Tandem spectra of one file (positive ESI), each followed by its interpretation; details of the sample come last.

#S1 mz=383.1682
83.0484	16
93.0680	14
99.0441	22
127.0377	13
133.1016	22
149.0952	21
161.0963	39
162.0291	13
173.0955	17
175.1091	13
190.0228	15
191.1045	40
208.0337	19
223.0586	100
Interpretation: Tentative formulas, best first: C20H23N4O4+, score 0.24. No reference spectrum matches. tR 3.1 min.

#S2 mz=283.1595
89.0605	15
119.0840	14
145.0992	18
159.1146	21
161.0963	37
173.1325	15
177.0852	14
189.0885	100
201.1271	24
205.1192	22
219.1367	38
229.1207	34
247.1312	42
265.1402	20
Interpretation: Low-mass fragments fit 89.0605 C4H9O2+. No formula scored well. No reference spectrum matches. tR 2.7 min.

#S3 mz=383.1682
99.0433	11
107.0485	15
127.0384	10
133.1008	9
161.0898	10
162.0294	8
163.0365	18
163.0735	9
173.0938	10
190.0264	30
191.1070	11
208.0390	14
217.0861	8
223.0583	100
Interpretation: Low-mass fragments fit 161.0898 C6H13N2O3+. Tentative formulas, best first: C20H23N4O4+, score 0.22. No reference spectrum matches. tR 3.2 min.

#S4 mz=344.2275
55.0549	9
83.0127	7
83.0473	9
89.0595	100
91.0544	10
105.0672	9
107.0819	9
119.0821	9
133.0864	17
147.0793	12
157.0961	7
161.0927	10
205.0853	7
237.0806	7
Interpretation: Low-mass fragments fit 91.0544 C7H7+, 89.0595 C4H9O2+, 83.0127 C4H3O2+, 55.0549 C4H7+. No formula scored well. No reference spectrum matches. tR 2.8 min.

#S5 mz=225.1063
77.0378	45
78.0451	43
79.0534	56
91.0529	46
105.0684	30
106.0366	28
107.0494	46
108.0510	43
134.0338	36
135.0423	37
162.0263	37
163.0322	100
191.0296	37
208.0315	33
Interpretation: No formula scored well. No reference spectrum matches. tR 3.0 min.

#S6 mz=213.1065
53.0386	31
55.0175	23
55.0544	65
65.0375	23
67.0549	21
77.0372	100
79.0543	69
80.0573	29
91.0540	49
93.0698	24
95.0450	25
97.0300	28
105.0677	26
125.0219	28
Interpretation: Low-mass fragments fit 93.0698 C7H9+, 91.0540 C7H7+, 79.0543 C6H7+, 67.0549 C5H7+, 55.0544 C4H7+, 55.0175 C3H3O+, 53.0386 C4H5+. No formula scored well. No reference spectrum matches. tR 3.0 min.

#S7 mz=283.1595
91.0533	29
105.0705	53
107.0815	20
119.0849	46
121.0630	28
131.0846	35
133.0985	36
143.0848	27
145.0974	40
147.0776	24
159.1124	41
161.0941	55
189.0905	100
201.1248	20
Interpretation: No formula scored well. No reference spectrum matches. tR 2.7 min.

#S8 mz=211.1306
55.0554	38	C4H7+
67.0528	30	C5H7+
71.0503	41	C4H7O+
77.0390	39	C6H5+
79.0540	100	C6H7+
81.0701	49	C6H9+
91.0549	85	C7H7+
93.0711	31
95.0490	16	C6H7O+
95.0850	29	C7H11+
105.0684	49	C8H9+
107.0504	18
107.0832	62
119.0832	19
Interpretation: C12H19O3+; most likely C12H18O3 as [M+H]+. No structure assigned. Estimated probability 0.84. tR 3.1 min.
Ranked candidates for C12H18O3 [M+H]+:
  Jasmonic acid, CCC=CCC1C(=O)CCC1CC(=O)O (0.48)
  not listed (0.52)

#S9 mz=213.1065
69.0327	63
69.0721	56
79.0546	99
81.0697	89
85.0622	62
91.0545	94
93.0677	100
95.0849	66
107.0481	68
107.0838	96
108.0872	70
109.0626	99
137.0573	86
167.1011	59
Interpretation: Mass differences fit CH2O2 to 167.1011. Low-mass fragments fit 91.0545 C7H7+, 81.0697 C6H9+, 79.0546 C6H7+. No formula scored well. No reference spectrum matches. tR 3.0 min.

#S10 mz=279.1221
99.0440	77	C5H7O2+
119.0842	100	C9H11+
123.0792	53	C8H11O+
135.0779	55
149.0541	49
157.0994	70	C12H13+
165.0876	63
173.0937	49	C12H13O+
175.1109	49	C12H15O+
187.0969	49	C9H15O4+
199.1080	60
203.1062	95	C13H15O2+
215.1064	61	C14H15O2+
217.1236	73
Interpretation: C15H19O5+; most likely C15H18O5 as [M+H]+. No structure assigned. Estimated probability 0.82. tR 3.1 min.
Ranked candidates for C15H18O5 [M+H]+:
  CC1C(=O)OC2C1CCC1(C)C3OC3C(=O)C3(C)OC231 (0.06)
  CC1C(=O)OC2C1CCC1(C)C(=O)C3OC3C3(C)OC213 (0.04)
  not listed (0.90)

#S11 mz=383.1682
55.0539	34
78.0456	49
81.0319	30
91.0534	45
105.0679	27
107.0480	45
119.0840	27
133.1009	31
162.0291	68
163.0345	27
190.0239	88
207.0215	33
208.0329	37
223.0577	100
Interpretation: Low-mass fragments fit 55.0539 C4H7+. No formula scored well. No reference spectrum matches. tR 3.2 min.

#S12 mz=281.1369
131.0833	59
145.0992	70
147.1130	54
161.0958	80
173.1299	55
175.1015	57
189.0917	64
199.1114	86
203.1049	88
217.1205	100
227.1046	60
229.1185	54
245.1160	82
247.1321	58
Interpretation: C15H21O5+; most likely C15H20O5 as [M+H]+. No structure assigned. Some main peaks are unassigned, so the spectrum may be mixed. tR 2.9 min.

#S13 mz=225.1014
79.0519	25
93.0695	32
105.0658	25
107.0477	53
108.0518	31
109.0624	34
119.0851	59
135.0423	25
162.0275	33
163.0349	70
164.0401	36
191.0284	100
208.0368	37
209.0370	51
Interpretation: Low-mass fragments fit 119.0851 C9H11+, 93.0695 C7H9+. No formula scored well. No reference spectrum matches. tR 3.2 min.

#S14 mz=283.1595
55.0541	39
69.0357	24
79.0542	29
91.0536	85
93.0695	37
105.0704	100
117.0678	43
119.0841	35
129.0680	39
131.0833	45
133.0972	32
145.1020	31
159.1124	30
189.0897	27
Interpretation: Low-mass fragments fit 93.0695 C7H9+, 79.0542 C6H7+, 55.0541 C4H7+. No formula scored well. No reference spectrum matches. tR 2.7 min.

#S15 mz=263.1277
55.0554	41	C4H7+
79.0532	80	C6H7+
81.0689	51	C6H9+
91.0569	53
95.0845	100	C7H11+
105.0696	79	C8H9+
107.0840	40	C8H11+
109.0640	45	C7H9O+
117.0677	57
119.0827	63
123.0787	67	C8H11O+
131.0858	57
133.0641	39	C9H9O+
135.0813	47	C9H11O+
Interpretation: C15H19O4+; most likely C15H18O4 as [M+H]+. No structure assigned. Estimated probability 0.82. tR 2.8 min.

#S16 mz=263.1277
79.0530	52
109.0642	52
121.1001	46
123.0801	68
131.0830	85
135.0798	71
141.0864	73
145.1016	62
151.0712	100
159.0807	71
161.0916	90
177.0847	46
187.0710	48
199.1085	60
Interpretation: C15H19O4+; most likely C15H18O4 as [M+H]+. No structure assigned. Some main peaks are unassigned, so the spectrum may be mixed. tR 2.9 min.

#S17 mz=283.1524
81.0686	36	C6H9+
91.0546	48	C7H7+
93.0687	46	C7H9+
105.0683	100	C8H9+
107.0843	41	C8H11+
109.0638	43	C7H9O+
119.0839	54	C9H11+
121.0996	38
129.0707	38
131.0842	48
133.1000	53
159.1145	41	C12H15+
161.0948	50	C11H13O+
189.0893	74	C12H13O2+
Interpretation: C15H23O5+; most likely C15H22O5 as [M+H]+. No structure assigned. Estimated probability 0.81. tR 2.9 min.
Ranked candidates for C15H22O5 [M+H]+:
  artemisinin, CC1CCC2C(C)C(=O)OC3OC4(C)CCC1C32OO4 (0.04)
  CC1=COC2OC3(C)CCC4C(C)C(O)CC1C24OO3 (0.04)
  CC1CCC2C(C)(C=O)OC3OC4(C)CCC1C32OO4 (0.03)
  not listed (0.89)

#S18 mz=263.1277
55.0556	11
67.0545	11	C5H7+
81.0699	15	C6H9+
91.0538	18	C7H7+
93.0682	13	C7H9+
95.0844	23	C7H11+
105.0701	22	C8H9+
111.0435	10	C6H7O2+
117.0676	10
119.0836	14	C9H11+
123.0790	100	C8H11O+
129.0685	14
131.0843	18
159.0769	10
Interpretation: C15H19O4+; most likely C15H18O4 as [M+H]+. No structure assigned. Estimated probability 0.86. tR 3.0 min.

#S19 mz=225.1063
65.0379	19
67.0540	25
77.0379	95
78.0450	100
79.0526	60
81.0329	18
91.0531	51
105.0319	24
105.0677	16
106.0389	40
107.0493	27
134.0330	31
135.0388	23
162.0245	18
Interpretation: Low-mass fragments fit 67.0540 C5H7+. No formula scored well. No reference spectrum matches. tR 3.0 min.

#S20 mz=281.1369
123.0782	48
157.0999	85	C12H13+
159.1136	50
171.1166	51	C13H15+
175.1093	55	C12H15O+
177.0882	70
187.0740	79	C12H11O2+
189.0873	76
189.1234	52
199.1115	66	C14H15O+
203.1037	48	C13H15O2+
217.1203	100	C14H17O2+
227.1057	55	C15H15O2+
229.1191	52
Interpretation: C15H21O5+; most likely C15H20O5 as [M+H]+. No structure assigned. Estimated probability 0.82. tR 3.0 min.
Ranked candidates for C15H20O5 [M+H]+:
  Artemisitene, C=C1C(=O)OC2OC3(C)CCC4C(C)CCC1C24OO3 (0.44)
  not listed (0.56)

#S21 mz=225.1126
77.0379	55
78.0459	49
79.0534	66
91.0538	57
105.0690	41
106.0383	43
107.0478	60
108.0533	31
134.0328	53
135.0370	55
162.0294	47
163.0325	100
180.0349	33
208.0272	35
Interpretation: Tentative composition C12H17O4+. A better scan would help confirm this. Some main peaks are unassigned, so the spectrum may be mixed. tR 2.7 min.

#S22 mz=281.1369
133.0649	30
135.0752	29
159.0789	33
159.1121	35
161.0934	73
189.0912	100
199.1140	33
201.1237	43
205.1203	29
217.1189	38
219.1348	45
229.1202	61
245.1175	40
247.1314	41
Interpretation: Composition C15H21O5+; not identified further. tR 2.8 min.

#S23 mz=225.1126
67.0548	32	C5H7+
77.0385	78	C6H5+
78.0462	69
79.0519	100
91.0533	52	C7H7+
105.0324	20	C7H5O+
105.0710	20
106.0366	38
107.0468	23
108.0487	19
133.0257	20
134.0326	26
135.0393	29
163.0301	20
Interpretation: Tentative composition C12H17O4+. A better scan would help confirm this. Estimated probability 0.75. tR 2.7 min.

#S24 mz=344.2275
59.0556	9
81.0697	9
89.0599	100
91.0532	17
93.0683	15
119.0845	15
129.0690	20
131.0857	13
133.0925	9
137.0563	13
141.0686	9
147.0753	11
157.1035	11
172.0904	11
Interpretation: Low-mass fragments fit 89.0599 C4H9O2+, 81.0697 C6H9+. No formula scored well. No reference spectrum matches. tR 3.1 min.

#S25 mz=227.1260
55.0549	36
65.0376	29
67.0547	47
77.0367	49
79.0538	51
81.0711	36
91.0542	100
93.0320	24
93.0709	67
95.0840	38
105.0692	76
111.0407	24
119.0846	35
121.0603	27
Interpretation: Mass differences fit C5H8O4 to 95.0840. Low-mass fragments fit 91.0542 C7H7+, 79.0538 C6H7+, 67.0547 C5H7+, 55.0549 C4H7+. No formula scored well. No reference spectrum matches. tR 2.8 min.

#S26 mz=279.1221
99.0422	87	C5H7O2+
131.0832	54
157.1019	58	C12H13+
159.0891	63
161.0944	100	C11H13O+
171.1149	74	C13H15+
175.1116	54	C12H15O+
187.0974	78	C9H15O4+
189.0968	62
199.1097	61	C14H15O+
203.0982	50
215.1053	80	C14H15O2+
217.1192	71	C14H17O2+
245.1145	76
Interpretation: C15H19O5+; most likely C15H18O5 as [M+H]+. No structure assigned. Estimated probability 0.82. tR 2.9 min.

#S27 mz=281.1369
81.0703	50	C6H9+
91.0542	83	C7H7+
93.0710	49	C7H9+
105.0691	83	C8H9+
119.0859	65	C9H11+
121.0981	54
131.0844	100
133.0632	61	C9H9O+
133.0988	65
135.0780	48
143.0854	76	C11H11+
147.0782	60	C10H11O+
157.0974	59
189.0874	47
Interpretation: C15H21O5+; most likely C15H20O5 as [M+H]+. No structure assigned. Estimated probability 0.89. tR 2.9 min.

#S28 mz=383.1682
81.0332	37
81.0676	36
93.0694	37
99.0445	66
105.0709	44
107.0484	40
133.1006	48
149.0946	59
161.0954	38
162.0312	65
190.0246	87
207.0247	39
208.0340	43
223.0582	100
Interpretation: Tentative formulas, best first: C20H23N4O4+, score 0.24. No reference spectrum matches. tR 3.1 min.

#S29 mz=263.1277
105.0679	64	C8H9+
107.0833	61
109.0609	52
119.0841	44	C9H11+
123.0791	100	C8H11O+
131.0835	47
135.0812	88	C9H11O+
141.0880	84
149.0953	51	C10H13O+
151.0721	61
161.0967	47	C11H13O+
163.1106	52	C11H15O+
187.0769	38
191.1036	45
Interpretation: Tentative composition C15H19O4+. Estimated probability 0.88. tR 2.8 min.

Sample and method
Sample origin: Sarcandra hainanensis
Acquired on: 6520B Q-TOF LC/MS
Material: plant extract
Dataset: UPLC-MS/MS data of Sarcandra hainanensis extract
Repository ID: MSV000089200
